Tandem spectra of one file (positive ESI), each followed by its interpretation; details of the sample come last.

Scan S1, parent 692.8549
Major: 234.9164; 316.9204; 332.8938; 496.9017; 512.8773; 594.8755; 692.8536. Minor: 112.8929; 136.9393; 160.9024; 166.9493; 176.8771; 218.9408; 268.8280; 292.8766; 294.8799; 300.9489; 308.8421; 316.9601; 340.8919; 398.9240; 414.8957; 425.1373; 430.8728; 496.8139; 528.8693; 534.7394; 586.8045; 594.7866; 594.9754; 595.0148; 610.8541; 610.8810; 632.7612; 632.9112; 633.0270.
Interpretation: Reads as inorganic or metal-containing ion. Eluted at 27 s.

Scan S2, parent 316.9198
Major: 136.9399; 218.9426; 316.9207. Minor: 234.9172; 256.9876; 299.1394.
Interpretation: Probably not a sample metabolite as such: salt cluster ion, C4H9O8PNaK2+. Eluted at 27 s.

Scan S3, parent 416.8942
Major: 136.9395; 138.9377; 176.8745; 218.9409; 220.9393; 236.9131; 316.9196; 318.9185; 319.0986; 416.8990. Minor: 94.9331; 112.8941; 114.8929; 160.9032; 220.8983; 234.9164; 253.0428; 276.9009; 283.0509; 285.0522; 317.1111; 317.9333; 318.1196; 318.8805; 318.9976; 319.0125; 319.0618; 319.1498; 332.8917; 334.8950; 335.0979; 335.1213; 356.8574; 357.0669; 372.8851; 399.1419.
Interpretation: Reads as inorganic or metal-containing ion. Eluted at 28 s.

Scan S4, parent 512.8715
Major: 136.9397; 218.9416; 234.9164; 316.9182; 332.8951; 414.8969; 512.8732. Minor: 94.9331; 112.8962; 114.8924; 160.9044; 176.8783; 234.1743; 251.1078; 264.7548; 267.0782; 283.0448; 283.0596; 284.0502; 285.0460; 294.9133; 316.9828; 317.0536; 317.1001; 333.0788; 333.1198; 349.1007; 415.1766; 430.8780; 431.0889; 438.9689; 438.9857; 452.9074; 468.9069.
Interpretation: Reads as inorganic or metal-containing ion. Eluted at 28 s.

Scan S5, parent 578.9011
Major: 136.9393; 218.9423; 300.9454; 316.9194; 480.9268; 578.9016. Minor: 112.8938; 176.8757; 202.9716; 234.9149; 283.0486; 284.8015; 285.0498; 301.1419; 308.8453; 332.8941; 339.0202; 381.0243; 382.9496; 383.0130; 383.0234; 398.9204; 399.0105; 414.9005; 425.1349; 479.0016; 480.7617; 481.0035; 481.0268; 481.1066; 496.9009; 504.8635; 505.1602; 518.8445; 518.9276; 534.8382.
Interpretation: Reads as inorganic or metal-containing ion. Eluted at 28 s.

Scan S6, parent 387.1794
Major: 105.0701 [C8H9+]; 387.1797 [C22H27O6+ (precursor)]. Minor: 69.0342; 77.0397; 79.0561; 93.0707; 103.0549; 111.0443; 119.0484; 121.0651 [C8H9O+]; 127.0403; 129.0543; 147.0636; 203.1076; 263.0907; 267.1222 [C14H19O5+]; 281.1012 [C14H17O6+]; 369.1700.
Interpretation: Ion C22H27O6+, likely [M+H]+ of C22H26O6; structure open. Eluted at 31 s.
Structure candidates for C22H26O6 [M+H]+, most likely first: Cc1ccc(C2OC3COC(c4ccc(C)cc4)OC3C(C(O)CO)O2)cc1, p=0.51; Cc1ccc(C2OCC(C3OC(c4ccc(C)cc4)OC3C(O)CO)O2)cc1, p=0.05; Cc1ccc(C2OCC(C(O)C(O)C3COC(c4ccc(C)cc4)O3)O2)cc1, p=0.04; none of these, p=0.40

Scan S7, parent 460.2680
Major: 119.0849 [C9H11+]; 415.2110 [C24H31O6+ (C2H7N lost)]; 460.2701 [C26H38NO6+ (precursor)]. Minor: 74.0966; 107.0851; 117.0702; 129.0553; 133.0630; 135.0796 [C9H11O+]; 281.1392 [C15H21O5+]; 295.1102; 397.2081; 443.2063; 443.3136.
Interpretation: Ion formula probably C26H38NO6+. Eluted at 36 s.

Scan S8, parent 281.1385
Major: 107.0859 [C8H11+]; 135.0800 [C9H11O+]; 150.0267; 151.0282; 281.1387 [C15H21O5+ (precursor)]. Minor: 53.0431; 57.0344; 61.0301; 69.0350; 79.0545; 83.0505; 85.0295 [C4H5O2+]; 87.0486; 91.0417; 91.0542 [C7H7+]; 99.0439; 103.0374; 105.0736; 109.0948; 111.0434 [C6H7O2+]; 119.0471; 119.0865 [C9H11+]; 121.0286; 122.0290; 123.0364; 129.0558; 133.0660; 147.0644 [C6H11O4+]; 149.0229 [C8H5O3+]; 151.0730; 205.0845 [C12H13O3+ (C3H8O2 lost)]; 206.0883; 207.0941; 263.1673; 263.2068; 264.1623.
Interpretation: Ion C15H21O5+, likely [M+H]+ of C15H20O5; structure open. Eluted at 37 s.

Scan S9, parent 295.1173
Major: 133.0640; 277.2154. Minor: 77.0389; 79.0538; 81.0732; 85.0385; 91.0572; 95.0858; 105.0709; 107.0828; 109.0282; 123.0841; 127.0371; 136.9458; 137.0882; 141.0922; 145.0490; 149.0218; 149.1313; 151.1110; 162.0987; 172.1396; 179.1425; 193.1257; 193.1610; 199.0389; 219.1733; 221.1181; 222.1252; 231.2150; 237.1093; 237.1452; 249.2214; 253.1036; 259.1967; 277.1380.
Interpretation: Losses from the precursor: C2H2O3 to 221.1181, C6H10O5 to 133.0640. Small ions: 105.0709 C8H9+, 95.0858 C7H11+, 79.0538 C6H7+. Eluted at 38 s.

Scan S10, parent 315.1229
Major: 149.0591 [C9H9O2+ (piece *CCOC(=O)c1ccccc1)]. Minor: 77.0393; 105.0333 [C7H5O+ benzoyl]; 187.1130; 280.2377; 297.1937; 297.2328; 298.2464; 315.1256 [C18H19O5+ (precursor)].
Interpretation: [M+H]+ of C18H18O5, probably Diethylene glycol dibenzoate, O=C(OCCOCCOC(=O)c1ccccc1)c1ccccc1. Likely class: Benzene and substituted derivatives. Eluted at 40 s.
Structure candidates for C18H18O5 [M+H]+, most likely first: Diethylene glycol dibenzoate, O=C(OCCOCCOC(=O)c1ccccc1)c1ccccc1, p=0.89; none of these, p=0.11

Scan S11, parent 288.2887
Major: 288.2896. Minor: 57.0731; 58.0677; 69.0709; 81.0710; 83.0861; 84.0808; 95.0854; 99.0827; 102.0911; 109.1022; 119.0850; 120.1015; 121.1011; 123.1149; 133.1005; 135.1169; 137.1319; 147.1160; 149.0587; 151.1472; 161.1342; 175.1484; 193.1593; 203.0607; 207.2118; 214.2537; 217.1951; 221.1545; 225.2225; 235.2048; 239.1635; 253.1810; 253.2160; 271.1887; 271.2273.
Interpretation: Ion formula probably C17H38NO2+. Eluted at 43 s.

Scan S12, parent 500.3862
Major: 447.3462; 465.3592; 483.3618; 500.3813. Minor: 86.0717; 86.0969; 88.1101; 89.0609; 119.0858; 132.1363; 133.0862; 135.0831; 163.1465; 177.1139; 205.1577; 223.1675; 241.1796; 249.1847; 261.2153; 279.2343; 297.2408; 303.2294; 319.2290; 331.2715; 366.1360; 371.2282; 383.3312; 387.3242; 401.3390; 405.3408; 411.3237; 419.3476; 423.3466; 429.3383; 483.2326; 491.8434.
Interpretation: Losses from the precursor: NH3 to 483.3618. Small ions: 89.0609 C4H9O2+. Eluted at 44 s.

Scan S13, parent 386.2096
Major: 313.1199 [C15H22O5P+ (C4H11N lost)]; 369.1824 [C19H30O5P+ (NH3 lost)]. Minor: 83.0502 [C5H7O+]; 133.0648; 175.0154 [C6H8O4P+]; 183.1164; 201.1268; 227.0469; 257.0559 [C11H14O5P+]; 351.1987; 386.2090 [C19H33NO5P+ (precursor)].
Interpretation: Ion formula probably C19H33NO5P+. Eluted at 48 s.

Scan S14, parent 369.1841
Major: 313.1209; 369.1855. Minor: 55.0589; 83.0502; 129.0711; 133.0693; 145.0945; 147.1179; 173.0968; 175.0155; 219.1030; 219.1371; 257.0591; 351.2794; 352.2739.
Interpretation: Losses from the precursor: C4H8 to 313.1209. Small ions: 83.0502 C5H7O+. Ranked ion formulas (unconfirmed): C19H30O5P+ (score 0.11, explains 76%). Eluted at 50 s.

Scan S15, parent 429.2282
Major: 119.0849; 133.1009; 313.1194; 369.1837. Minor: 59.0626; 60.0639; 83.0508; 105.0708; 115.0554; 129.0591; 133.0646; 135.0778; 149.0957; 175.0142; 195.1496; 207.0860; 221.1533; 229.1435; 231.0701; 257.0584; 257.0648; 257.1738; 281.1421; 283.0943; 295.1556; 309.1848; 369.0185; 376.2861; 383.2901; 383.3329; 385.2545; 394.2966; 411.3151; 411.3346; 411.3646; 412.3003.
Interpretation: Small ions: 133.1009 C10H13+, 119.0849 C9H11+, 105.0708 C8H9+. Eluted at 50 s.

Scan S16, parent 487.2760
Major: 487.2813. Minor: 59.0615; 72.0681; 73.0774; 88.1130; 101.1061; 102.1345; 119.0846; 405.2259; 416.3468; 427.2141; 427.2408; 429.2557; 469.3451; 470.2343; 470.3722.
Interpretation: Small ions: 88.1130 C5H14N+, 59.0615 C2H7N2+. Eluted at 51 s.

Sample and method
Study design: Plasma from bariatric weight loss clinic patients with different glycemic status (normoglycemic, pre-diabetic, diabetic) and with or without neuropathy was profiled by untargeted metabolomics. The design allows comparing glycemic groups and neuropathy status.
Run type: pooled QC
Method: reversed-phase LC-MS positive mode QTOF
Title: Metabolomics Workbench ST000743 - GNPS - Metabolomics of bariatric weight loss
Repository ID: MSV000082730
